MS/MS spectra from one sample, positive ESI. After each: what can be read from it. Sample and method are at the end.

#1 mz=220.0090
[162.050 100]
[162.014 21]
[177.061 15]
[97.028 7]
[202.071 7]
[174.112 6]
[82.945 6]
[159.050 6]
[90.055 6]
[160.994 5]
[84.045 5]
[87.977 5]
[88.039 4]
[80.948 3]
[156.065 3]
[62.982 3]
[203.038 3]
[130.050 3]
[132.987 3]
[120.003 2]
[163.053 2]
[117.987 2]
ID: Not annotated. Observed at 0.3 min.

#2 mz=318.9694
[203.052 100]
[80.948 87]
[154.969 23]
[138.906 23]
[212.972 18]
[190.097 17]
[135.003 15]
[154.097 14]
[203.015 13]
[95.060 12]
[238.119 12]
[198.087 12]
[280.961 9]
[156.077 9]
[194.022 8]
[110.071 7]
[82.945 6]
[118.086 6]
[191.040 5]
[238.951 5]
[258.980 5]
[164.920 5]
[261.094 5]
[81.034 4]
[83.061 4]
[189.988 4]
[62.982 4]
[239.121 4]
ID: Neutral losses: C6H12O6 to 138.906. Small ions: 118.086 C5H12NO2+, 110.071 C5H8N3+, 95.060 C5H7N2+. Observed at 0.3 min.

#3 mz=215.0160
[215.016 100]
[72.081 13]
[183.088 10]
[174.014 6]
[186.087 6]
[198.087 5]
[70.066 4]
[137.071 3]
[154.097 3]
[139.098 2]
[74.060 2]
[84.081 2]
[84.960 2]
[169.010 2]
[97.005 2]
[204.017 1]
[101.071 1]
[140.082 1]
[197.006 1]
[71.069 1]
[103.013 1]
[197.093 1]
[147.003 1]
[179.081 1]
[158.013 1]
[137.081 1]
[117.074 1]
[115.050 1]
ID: Neutral losses: CH2O2 to 169.010. Observed at 0.3 min.

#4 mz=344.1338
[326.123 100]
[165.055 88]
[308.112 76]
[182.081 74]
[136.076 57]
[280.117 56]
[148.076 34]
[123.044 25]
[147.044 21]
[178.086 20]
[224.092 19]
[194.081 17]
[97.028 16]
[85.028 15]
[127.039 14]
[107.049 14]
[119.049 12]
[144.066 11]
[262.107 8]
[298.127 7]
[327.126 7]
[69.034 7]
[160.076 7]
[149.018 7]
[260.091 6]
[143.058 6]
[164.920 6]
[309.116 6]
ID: Peaks explained: 326.123 C15H20NO7+, 308.112 C15H18NO6+, 182.081 C9H12NO3+, 165.055 C9H9O3+. Likely N-Fructosyl tyrosine, O=C(O)C(Cc1ccc(O)cc1)NCC1(O)OC(CO)C(O)C1O or a close isomer (C15H21NO8, [M+H]+). Class: Carboxylic acids and derivatives. Observed at 0.4 min.
Possible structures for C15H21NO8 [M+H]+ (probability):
- N-(1-deoxy-fructopyranos-1-yl)-tyrosine betaine, O=C(O)C(Cc1ccc(O)cc1)NCC1(O)OCC(O)C(O)C1O (0.18)
- N-Fructosyl tyrosine, O=C(O)C(Cc1ccc(O)cc1)NCC1(O)OC(CO)C(O)C1O (0.17)
- O=C(O)C(Cc1ccc(O)cc1)NCC(=O)C(O)C(O)C(O)CO (0.03)
- something else (0.62)

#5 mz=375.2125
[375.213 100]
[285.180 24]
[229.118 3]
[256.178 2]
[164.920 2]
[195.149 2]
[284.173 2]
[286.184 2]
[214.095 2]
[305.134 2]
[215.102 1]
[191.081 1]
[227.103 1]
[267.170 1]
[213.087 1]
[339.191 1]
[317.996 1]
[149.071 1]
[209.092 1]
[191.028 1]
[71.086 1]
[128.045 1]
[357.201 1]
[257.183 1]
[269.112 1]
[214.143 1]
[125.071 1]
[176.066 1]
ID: Formula candidates: C17H31N2O7+, score 0.82. The first would be C17H30N2O7 as [M+H]+. Observed at 0.4 min.

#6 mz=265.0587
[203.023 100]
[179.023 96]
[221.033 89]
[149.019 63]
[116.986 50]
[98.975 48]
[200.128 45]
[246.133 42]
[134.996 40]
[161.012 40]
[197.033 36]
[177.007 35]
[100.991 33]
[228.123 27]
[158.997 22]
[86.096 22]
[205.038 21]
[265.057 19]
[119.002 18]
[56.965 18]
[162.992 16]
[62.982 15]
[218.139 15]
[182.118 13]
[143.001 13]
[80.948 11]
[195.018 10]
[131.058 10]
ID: Probably not a sample metabolite as such: calcium adduct ion, CaC8H17O7+. Observed at 0.4 min.

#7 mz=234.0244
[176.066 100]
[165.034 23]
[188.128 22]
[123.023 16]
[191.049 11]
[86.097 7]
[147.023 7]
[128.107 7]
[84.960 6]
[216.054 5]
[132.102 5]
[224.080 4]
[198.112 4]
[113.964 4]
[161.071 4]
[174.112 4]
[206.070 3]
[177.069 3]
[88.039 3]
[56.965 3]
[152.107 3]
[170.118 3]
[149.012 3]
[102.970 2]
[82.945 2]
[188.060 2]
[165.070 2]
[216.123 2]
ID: Best ion formula, uncertain: C4H10N3NaO5P+. The call may need more than this one scan. Much of the strong signal is not assigned to this ion. Observed at 0.4 min.

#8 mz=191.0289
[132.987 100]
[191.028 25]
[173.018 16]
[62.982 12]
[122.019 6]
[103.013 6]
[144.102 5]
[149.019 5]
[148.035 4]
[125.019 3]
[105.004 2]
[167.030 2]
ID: Reads as inorganic or metal-containing ion. Observed at 0.4 min.

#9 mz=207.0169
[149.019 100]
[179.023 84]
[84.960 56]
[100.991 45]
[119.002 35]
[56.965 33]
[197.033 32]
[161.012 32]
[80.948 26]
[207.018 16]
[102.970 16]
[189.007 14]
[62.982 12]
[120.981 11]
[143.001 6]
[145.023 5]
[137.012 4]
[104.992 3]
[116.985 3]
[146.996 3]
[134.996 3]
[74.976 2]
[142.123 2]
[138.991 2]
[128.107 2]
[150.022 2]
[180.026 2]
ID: Probably not a sample metabolite as such: calcium adduct ion, CaC5H11O6+. Observed at 0.4 min.

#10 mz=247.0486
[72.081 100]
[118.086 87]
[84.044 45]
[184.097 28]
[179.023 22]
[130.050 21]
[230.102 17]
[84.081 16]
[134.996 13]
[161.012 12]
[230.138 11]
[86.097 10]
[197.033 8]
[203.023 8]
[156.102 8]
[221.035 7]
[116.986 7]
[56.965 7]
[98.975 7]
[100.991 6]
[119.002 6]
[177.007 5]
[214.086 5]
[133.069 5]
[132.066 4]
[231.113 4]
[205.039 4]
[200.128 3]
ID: Small ions: 130.050 C5H8NO3+, 84.044 C4H6NO+, 72.081 C4H10N+. Often a marker: 84.044 (glutamate or glutamine fragment); isomers are possible. Observed at 0.4 min.

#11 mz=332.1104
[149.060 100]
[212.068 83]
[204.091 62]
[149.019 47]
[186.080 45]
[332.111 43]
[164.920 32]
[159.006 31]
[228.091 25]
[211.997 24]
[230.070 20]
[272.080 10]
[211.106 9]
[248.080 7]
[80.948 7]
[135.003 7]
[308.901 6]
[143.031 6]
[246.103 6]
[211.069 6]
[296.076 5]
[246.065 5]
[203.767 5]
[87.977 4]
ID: Best ion formula, uncertain: C12H23KNO7+. Another ion of the same compound would help confirm this. Observed at 0.4 min.

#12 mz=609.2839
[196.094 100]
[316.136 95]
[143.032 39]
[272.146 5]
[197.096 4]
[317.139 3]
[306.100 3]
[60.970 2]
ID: Peaks explained: 316.136 C12H23NNaO7+, 196.094 C8H15NNaO3+. Best ion formula, uncertain: C24H46N2NaO14+. Class: Carboxylic acids and derivatives. Observed at 0.4 min.

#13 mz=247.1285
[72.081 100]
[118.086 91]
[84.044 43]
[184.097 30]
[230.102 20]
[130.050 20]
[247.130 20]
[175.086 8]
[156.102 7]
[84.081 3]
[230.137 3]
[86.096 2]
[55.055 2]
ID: [M+H]+ of C10H18N2O5, probably gamma-glutamylvaline, CC(C)C(NC(=O)CCC(N)C(=O)O)C(=O)O. Class: Carboxylic acids and derivatives. Observed at 0.4 min.
Possible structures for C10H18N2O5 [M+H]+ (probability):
- gamma-glutamylvaline, CC(C)C(NC(=O)CCC(N)C(=O)O)C(=O)O (0.71)
- 2-amino-5-[[(1S)-1-carboxybutyl]amino]-5-oxopentanoic acid, CCCC(NC(=O)CCC(N)C(=O)O)C(=O)O (0.04)
- something else (0.25)

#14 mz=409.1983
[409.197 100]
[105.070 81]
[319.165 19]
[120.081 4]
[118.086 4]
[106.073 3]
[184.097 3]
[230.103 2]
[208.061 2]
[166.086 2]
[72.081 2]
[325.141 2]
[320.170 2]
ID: Small ions: 120.081 C8H10N+, 105.070 C8H9+. Observed at 0.5 min.

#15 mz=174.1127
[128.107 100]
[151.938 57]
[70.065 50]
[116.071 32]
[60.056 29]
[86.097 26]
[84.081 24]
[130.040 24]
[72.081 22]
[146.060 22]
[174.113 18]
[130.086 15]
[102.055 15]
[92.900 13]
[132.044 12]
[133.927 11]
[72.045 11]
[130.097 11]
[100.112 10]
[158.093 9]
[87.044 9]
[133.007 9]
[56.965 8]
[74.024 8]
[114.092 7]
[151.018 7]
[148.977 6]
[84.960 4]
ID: [M+H]+ of C8H15NO3; best candidate, uncertain: CC(=O)CC(C)NC(C)C(=O)O. Observed at 0.5 min.
Possible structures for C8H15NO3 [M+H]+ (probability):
- CC(=O)CC(C)NC(C)C(=O)O (0.56)
- N-acetyl-l-leucine, CC(=O)NC(CC(C)C)C(=O)O (0.07)
- something else (0.37)

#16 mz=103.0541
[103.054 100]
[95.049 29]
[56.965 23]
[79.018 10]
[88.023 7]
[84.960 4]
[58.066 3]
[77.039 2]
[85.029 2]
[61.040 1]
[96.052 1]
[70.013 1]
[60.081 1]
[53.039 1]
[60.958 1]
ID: Best ion formula, uncertain: C8H7+. May be an in-source fragment. Observed at 0.5 min.

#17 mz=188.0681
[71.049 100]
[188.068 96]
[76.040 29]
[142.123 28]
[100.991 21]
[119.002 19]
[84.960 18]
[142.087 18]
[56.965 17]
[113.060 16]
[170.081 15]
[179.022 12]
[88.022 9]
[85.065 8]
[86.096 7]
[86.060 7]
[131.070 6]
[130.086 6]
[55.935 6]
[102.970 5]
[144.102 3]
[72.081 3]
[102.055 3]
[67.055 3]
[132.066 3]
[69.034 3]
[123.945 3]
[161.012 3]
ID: Ion formula C9H11NNaO2+; adduct and structure open. Another ion of the same compound would help confirm this. Observed at 0.5 min.

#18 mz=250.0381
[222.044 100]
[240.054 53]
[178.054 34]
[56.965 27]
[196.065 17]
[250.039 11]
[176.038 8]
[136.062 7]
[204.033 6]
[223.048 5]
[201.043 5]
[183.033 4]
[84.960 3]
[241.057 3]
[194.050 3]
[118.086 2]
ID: Probably not a sample metabolite as such: calcium adduct ion, CaC10H12NO4+. Observed at 0.5 min.

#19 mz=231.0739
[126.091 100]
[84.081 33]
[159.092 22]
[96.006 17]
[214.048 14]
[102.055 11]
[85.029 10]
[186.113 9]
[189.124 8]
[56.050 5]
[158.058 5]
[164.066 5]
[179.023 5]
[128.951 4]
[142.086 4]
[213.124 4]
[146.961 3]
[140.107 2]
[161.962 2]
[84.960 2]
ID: [M+Na]+ of C10H12N2O3, probably Kynurenine, Nc1ccccc1C(=O)CC(N)C(=O)O. Class: Organooxygen compounds. Observed at 0.5 min.
Possible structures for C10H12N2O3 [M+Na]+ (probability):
- Kynurenine, Nc1ccccc1C(=O)CC(N)C(=O)O (0.82)
- something else (0.18)
